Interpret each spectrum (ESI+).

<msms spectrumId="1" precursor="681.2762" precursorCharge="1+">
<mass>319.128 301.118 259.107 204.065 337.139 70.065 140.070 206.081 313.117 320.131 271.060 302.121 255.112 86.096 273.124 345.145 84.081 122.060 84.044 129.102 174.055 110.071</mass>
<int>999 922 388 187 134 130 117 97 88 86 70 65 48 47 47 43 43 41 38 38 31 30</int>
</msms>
Low-mass fragments fit 140.070 C7H10NO2+, 70.065 C4H8N+. Observed at 176 s.

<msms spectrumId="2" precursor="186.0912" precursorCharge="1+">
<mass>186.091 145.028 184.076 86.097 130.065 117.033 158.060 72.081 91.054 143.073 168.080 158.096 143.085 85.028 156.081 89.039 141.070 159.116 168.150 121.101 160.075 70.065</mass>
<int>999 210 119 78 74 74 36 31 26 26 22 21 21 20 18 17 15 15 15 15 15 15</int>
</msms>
Mass differences fit H2O to 168.080, CO to 158.096, C2H4 to 158.060. Low-mass fragments fit 156.081 C11H10N+, 143.085 C11H11+, 141.070 C11H9+, 130.065 C9H8N+, 121.101 C9H13+, 91.054 C7H7+, 89.039 C7H5+, 70.065 C4H8N+. Possible markers: 130.065 (indole methylene). Observed at 174 s.

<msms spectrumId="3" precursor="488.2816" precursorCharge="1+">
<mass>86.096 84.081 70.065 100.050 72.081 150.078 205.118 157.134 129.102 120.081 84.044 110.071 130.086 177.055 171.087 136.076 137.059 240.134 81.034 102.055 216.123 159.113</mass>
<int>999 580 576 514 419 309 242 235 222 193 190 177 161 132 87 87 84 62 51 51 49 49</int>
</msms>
Low-mass fragments fit 171.087 C6H11N4O2+, 157.134 C8H17N2O+, 136.076 C8H10NO+, 130.086 C6H12NO2+, 129.102 C6H13N2O+, 120.081 C8H10N+, 110.071 C5H8N3+, 102.055 C4H8NO2+, 100.050 C3H6N3O+, 86.096 C5H12N+, 84.081 C5H10N+, 84.044 C4H6NO+, 81.034 C5H5O+, 72.081 C4H10N+, 70.065 C4H8N+. Possible markers: 120.081 (phenylalanine immonium), 110.071 (histidine immonium), 86.096 (leucine or isoleucine immonium). Observed at 169 s.

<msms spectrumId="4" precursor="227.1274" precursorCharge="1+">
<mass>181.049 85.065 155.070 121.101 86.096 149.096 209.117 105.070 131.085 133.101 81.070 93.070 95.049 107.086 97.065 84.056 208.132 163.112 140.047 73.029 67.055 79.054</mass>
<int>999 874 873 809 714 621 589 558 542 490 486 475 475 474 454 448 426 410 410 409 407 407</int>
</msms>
Mass differences fit H2O to 209.117, CH2O2 + H2O to 163.112, C6H10O4 to 81.070. Low-mass fragments fit 163.112 C11H15O+, 155.070 C8H11O3+, 149.096 C10H13O+, 133.101 C10H13+, 121.101 C9H13+, 107.086 C8H11+, 105.070 C8H9+, 97.065 C6H9O+, 95.049 C6H7O+, 93.070 C7H9+, 86.096 C5H12N+, 85.065 C5H9O+, 84.056 C3H6N3+, 81.070 C6H9+, 79.054 C6H7+, 73.029 C3H5O2+, 67.055 C5H7+. Possible markers: 86.096 (leucine or isoleucine immonium). Observed at 176 s.

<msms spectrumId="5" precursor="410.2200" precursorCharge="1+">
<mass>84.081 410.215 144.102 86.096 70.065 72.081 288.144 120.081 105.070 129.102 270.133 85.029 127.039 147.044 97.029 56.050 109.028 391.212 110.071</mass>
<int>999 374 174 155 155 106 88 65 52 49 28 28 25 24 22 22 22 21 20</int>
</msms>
Low-mass fragments fit 144.102 C7H14NO2+, 120.081 C8H10N+, 105.070 C8H9+, 86.096 C5H12N+, 84.081 C5H10N+, 72.081 C4H10N+, 70.065 C4H8N+. Possible markers: 86.096 (leucine or isoleucine immonium), 84.081 (lysine or pipecolate immonium), 70.065 (proline immonium). Observed at 178 s.

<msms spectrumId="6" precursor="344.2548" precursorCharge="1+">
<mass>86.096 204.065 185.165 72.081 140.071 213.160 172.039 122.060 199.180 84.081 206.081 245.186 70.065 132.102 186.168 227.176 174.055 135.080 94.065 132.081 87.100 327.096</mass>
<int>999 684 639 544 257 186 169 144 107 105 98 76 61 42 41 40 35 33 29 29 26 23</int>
<ion>"C5H12N+" "" "C10H21N2O+" "C4H10N+" "C7H10NO2+" "C11H21N2O2+" "" "C7H8NO+" "C11H23N2O+" "C5H10N+" "" "C12H25N2O3+" "C4H8N+" "C6H14NO2+" "" "" "" "" "" "" "" ""</ion>
</msms>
[M+H]+ of C17H33N3O4; a weak lead is Val-Leu-Ile, CCC(C)C(NC(=O)C(CC(C)C)NC(=O)C(N)C(C)C)C(=O)O or something close to it. Likely class: Polypeptides. Observed at 175 s.
Structure candidates for C17H33N3O4 [M+H]+, most likely first: 0.06 Val-Ile-Ile, CCC(C)C(NC(=O)C(NC(=O)C(N)C(C)C)C(C)CC)C(=O)O; 0.04 Val-Ile-Leu, CCC(C)C(NC(=O)C(N)C(C)C)C(=O)NC(CC(C)C)C(=O)O; 0.03 Val-Leu-Ile, CCC(C)C(NC(=O)C(CC(C)C)NC(=O)C(N)C(C)C)C(=O)O; 0.87 none of these

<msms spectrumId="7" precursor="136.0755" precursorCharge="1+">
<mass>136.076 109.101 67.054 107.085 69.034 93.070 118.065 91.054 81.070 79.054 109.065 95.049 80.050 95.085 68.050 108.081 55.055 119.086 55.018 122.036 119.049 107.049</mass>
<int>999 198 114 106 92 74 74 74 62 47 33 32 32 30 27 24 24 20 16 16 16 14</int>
<ion>"C8H10NO+ precursor" "" "C5H7+" "" "C4H5O+" "C7H9+" "C8H8N+" "C7H7+" "C6H9+" "C6H7+" "C7H9O+" "C6H7O+" "C5H6N+" "" "C4H6N+" "C7H10N+" "C4H7+" "" "C3H3O+" "" "C8H7O+" "C7H7O+"</ion>
</msms>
Composition C8H10NO+; not identified further. Observed at 168 s.

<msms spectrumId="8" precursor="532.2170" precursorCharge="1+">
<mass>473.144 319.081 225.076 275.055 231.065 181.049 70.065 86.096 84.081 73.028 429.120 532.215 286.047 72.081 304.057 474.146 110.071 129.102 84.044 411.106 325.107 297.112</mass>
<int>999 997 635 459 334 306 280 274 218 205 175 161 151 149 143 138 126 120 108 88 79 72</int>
<ion>"C24H25O10+" "C16H15O7+" "C11H13O5+" "C14H11O6+" "C13H11O4+" "C9H9O4+" "C4H8N+" "C5H12N+" "C5H10N+" "C3H5O2+" "" "C27H34NO10+ precursor" "C15H10O6+•" "C4H10N+" "C15H12O7+•" "" "" "" "C4H6NO+" "" "C19H17O5+" "C18H17O4+"</ion>
</msms>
Ion formula probably C27H34NO10+. Observed at 170 s.

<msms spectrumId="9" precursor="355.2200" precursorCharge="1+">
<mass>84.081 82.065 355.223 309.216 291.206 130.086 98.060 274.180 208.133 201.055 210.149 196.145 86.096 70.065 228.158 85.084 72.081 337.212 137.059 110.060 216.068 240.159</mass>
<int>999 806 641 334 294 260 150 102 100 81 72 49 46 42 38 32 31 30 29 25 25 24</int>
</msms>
Low-mass fragments fit 130.086 C6H12NO2+, 98.060 C5H8NO+, 84.081 C5H10N+, 82.065 C5H8N+. Possible markers: 84.081 (lysine or pipecolate immonium). Observed at 172 s.

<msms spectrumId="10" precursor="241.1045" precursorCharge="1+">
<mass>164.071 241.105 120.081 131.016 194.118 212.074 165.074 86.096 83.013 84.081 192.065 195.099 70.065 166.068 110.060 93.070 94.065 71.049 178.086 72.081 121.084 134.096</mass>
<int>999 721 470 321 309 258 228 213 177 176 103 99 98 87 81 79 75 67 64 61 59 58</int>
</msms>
Low-mass fragments fit 134.096 C9H12N+, 120.081 C8H10N+, 110.060 C6H8NO+, 94.065 C6H8N+, 86.096 C5H12N+, 84.081 C5H10N+, 72.081 C4H10N+, 71.049 C4H7O+, 70.065 C4H8N+. Possible markers: 120.081 (phenylalanine immonium), 86.096 (leucine or isoleucine immonium), 84.081 (lysine or pipecolate immonium). Observed at 179 s.

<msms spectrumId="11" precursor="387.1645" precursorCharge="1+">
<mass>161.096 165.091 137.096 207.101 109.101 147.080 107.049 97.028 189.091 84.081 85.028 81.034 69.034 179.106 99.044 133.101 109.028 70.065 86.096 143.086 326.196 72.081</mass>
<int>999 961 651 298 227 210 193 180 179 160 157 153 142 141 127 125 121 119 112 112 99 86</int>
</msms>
Mass differences fit C6H12O6 to 207.101. Low-mass fragments fit 143.086 C11H11+, 137.096 C9H13O+, 133.101 C10H13+, 109.101 C8H13+, 109.028 C6H5O2+, 107.049 C7H7O+, 99.044 C5H7O2+, 97.028 C5H5O2+, 86.096 C5H12N+, 85.028 C4H5O2+, 84.081 C5H10N+, 81.034 C5H5O+, 72.081 C4H10N+, 70.065 C4H8N+, 69.034 C4H5O+. Possible markers: 84.081 (lysine or pipecolate immonium). Tentative formulas, best first: C19H23N4O5+ (score 0.15, explains 100%). Observed at 169 s.

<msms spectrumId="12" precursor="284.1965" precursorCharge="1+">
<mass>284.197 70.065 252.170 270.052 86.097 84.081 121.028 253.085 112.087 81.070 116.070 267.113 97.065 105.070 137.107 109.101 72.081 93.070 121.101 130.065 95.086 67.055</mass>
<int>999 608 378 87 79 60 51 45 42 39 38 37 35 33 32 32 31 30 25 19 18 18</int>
<ion>"C14H26N3O3+ precursor" "C4H8N+" "C13H22N3O2+" "" "C5H12N+" "C5H10N+" "C7H5O2+" "" "C5H10N3+" "C6H9+" "C5H10NO2+" "" "C6H9O+" "C8H9+" "C8H13N2+" "C8H13+" "C4H10N+" "C7H9+" "C9H13+" "" "" ""</ion>
</msms>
Ion formula probably C14H26N3O3+. This ion alone may not settle the call. Observed at 175 s.

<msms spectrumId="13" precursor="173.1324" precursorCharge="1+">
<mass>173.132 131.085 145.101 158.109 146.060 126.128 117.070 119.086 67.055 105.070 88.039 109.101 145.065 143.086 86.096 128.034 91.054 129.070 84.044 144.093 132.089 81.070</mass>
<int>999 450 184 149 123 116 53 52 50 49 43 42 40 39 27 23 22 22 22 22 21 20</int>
<ion>"C13H17+ precursor" "C10H11+" "C11H13+" "C12H14+•" "" "" "C9H9+" "C9H11+" "C5H7+" "C8H9+" "" "C8H13+" "" "C11H11+" "" "" "C7H7+" "C10H9+" "" "" "" "C6H9+"</ion>
</msms>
Ion formula probably C13H17+. Observed at 172 s.

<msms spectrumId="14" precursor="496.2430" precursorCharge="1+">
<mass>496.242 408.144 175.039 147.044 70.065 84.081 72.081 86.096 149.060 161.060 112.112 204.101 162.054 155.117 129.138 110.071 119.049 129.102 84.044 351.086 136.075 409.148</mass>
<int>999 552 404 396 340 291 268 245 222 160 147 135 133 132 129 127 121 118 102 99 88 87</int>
<ion>"C27H34N3O6+ precursor" "C23H22NO6+" "C10H7O3+" "C9H7O2+" "C4H8N+" "C5H10N+" "C4H10N+" "C5H12N+" "C9H9O2+" "C10H9O2+" "C7H14N+" "C12H14NO2+" "C9H8NO2+" "C8H15N2O+" "C7H17N2+" "C5H8N3+" "C8H7O+" "C6H13N2O+" "C4H6NO+" "C20H15O6+" "C8H10NO+" ""</ion>
</msms>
Ion formula probably C27H34N3O6+. Observed at 172 s.

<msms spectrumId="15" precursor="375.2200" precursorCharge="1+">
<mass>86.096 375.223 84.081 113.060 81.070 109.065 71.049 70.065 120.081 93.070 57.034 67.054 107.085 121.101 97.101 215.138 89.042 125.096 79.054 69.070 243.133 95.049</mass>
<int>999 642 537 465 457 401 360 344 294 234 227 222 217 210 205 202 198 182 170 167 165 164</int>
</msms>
Low-mass fragments fit 125.096 C8H13O+, 121.101 C9H13+, 120.081 C8H10N+, 113.060 C6H9O2+, 109.065 C7H9O+, 107.085 C8H11+, 97.101 C7H13+, 95.049 C6H7O+, 93.070 C7H9+, 86.096 C5H12N+, 84.081 C5H10N+, 81.070 C6H9+, 79.054 C6H7+, 71.049 C4H7O+, 70.065 C4H8N+, 69.070 C5H9+, 67.054 C5H7+, 57.034 C3H5O+. Possible markers: 120.081 (phenylalanine immonium), 86.096 (leucine or isoleucine immonium), 84.081 (lysine or pipecolate immonium). Observed at 171 s.

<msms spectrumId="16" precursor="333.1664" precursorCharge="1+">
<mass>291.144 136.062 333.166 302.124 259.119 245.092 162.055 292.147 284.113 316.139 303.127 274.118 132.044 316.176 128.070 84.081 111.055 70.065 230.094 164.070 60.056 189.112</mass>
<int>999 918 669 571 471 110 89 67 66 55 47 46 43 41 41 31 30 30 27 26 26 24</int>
<ion>"C14H19N4O3+" "C5H6N5+" "C15H21N6O3+ precursor" "C14H16N5O3+" "C13H15N4O2+" "C13H13N2O3+" "C9H8NO2+" "" "C14H14N5O2+" "C15H18N5O3+" "" "C14H16N3O3+" "C8H6NO+" "" "C6H10NO2+" "" "" "" "" "" "" ""</ion>
</msms>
Ion formula probably C15H21N6O3+. This scan alone may not settle the call. Observed at 172 s.

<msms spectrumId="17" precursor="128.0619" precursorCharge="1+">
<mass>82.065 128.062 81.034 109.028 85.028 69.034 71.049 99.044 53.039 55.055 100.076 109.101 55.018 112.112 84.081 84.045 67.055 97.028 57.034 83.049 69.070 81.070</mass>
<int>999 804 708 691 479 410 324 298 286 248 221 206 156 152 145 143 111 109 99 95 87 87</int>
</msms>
Low-mass fragments fit 67.055 C5H7+, 53.039 C4H5+. Observed at 169 s.

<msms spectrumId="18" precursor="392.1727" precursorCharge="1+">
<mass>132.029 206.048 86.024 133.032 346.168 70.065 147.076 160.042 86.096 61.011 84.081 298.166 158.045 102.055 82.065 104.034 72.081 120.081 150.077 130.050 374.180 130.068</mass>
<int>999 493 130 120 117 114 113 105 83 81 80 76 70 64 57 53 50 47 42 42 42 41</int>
<ion>"C4H6NO4+" "C7H12NO4S+" "C3H4NO2+" "" "C16H28NO5S+" "C4H8N+" "" "C6H10NO2S+" "C5H12N+" "C2H5S+" "C5H10N+" "C15H24NO5+" "C6H8NO4+" "C4H8NO2+" "C5H8N+" "C3H6NO3+" "C4H10N+" "C8H10N+" "" "C5H8NO3+" "" "C6H12NS+"</ion>
</msms>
Ion formula probably C17H30NO7S+. Observed at 169 s.

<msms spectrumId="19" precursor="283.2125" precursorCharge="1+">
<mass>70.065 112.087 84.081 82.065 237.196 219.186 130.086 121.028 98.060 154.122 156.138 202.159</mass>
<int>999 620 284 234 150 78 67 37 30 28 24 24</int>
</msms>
Tentative formulas, best first: C14H27N4O2+ (score 0.71, explains 93%). Top candidate: [M+H]+ of C14H26N4O2. Assuming C14H27N4O2+: peaks explained: 130.086 C6H12NO2+, 112.087 C5H10N3+, 84.081 C5H10N+, 82.065 C5H8N+, 70.065 C4H8N+. Observed at 178 s.

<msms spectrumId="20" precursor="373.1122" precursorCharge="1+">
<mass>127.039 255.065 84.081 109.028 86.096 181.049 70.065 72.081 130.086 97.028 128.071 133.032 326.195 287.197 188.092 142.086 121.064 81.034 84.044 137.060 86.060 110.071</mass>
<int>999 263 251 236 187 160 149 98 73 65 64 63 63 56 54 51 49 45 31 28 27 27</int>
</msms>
Low-mass fragments fit 142.086 C7H12NO2+, 130.086 C6H12NO2+, 128.071 C6H10NO2+, 127.039 C6H7O3+, 109.028 C6H5O2+, 97.028 C5H5O2+, 86.096 C5H12N+, 84.081 C5H10N+, 72.081 C4H10N+, 70.065 C4H8N+. Possible markers: 86.096 (leucine or isoleucine immonium), 84.081 (lysine or pipecolate immonium). Observed at 177 s.

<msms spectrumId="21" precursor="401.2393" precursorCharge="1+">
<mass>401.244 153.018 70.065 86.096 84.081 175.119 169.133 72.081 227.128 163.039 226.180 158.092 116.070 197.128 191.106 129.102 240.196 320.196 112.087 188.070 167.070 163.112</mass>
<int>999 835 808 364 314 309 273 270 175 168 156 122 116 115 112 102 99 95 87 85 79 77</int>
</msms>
Low-mass fragments fit 169.133 C9H17N2O+, 167.070 C9H11O3+, 163.112 C11H15O+, 158.092 C6H12N3O2+, 129.102 C6H13N2O+, 116.070 C5H10NO2+, 112.087 C5H10N3+, 86.096 C5H12N+, 84.081 C5H10N+, 72.081 C4H10N+, 70.065 C4H8N+. Possible markers: 86.096 (leucine or isoleucine immonium), 84.081 (lysine or pipecolate immonium), 70.065 (proline immonium). Observed at 173 s.

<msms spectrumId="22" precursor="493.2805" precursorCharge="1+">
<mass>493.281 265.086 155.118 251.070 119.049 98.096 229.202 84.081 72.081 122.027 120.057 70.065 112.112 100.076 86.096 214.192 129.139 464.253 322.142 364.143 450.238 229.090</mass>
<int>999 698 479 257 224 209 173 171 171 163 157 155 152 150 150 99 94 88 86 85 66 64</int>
<ion>"C28H37N4O4+ precursor" "C17H13O3+" "C8H15N2O+" "C16H11O3+" "C8H7O+" "C6H12N+" "C11H25N4O+" "C5H10N+" "C4H10N+" "" "C8H8O+•" "C4H8N+" "C7H14N+" "C5H10NO+" "C5H12N+" "C11H24N3O+" "C7H17N2+" "C27H34N3O4+" "" "" "C26H32N3O4+" ""</ion>
</msms>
[M+H]+ of C28H36N4O4; a weak lead is O=C1C2c3cc(ccc3OC2c2ccc(O)cc2)C2CC(O)=NCCCN1CCCCNCCCN2 or something close to it. Observed at 178 s.
Structure candidates for C28H36N4O4 [M+H]+, most likely first: 0.35 O=C1C2c3cc(ccc3OC2c2ccc(O)cc2)C2CC(O)=NCCCN1CCCCNCCCN2; 0.12 O=C1CC2NCCCNCCCCN(CCCN1)C(=O)C=Cc1ccc(O)c(c1)Oc1ccc2cc1; 0.11 O=C1CC2NCCCNCCCCN(CCCN1)C(=O)C1c3c(cccc32)OC1c1ccc(O)cc1; 0.06 O=C1CC2NCCCCNCCCN(CCCN1)C(=O)C1c3cc2ccc3OC1c1ccc(O)cc1; 0.36 none of these

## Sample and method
Source given for the study: C57BL/6N
Mass spectrometer: Q Exactive
Preparation in this study: Stool extracted with methanol-water (1:1); LC-MS/MS on Q Exactive, C18 reverse phase column, positive mode, sulfa drug internal standards.
This injection: latitude and longitude as deposited: 42.06 N, 87.67 W; extract: methanol-water (1:1); time: pre sleep deprivation; material: control food; method: C18 reverse phase, positive mode, Q Exactive
Study: ONR Primary - Stool
Tags: sleep, GNPS, ONR, Stool, Metabolomics
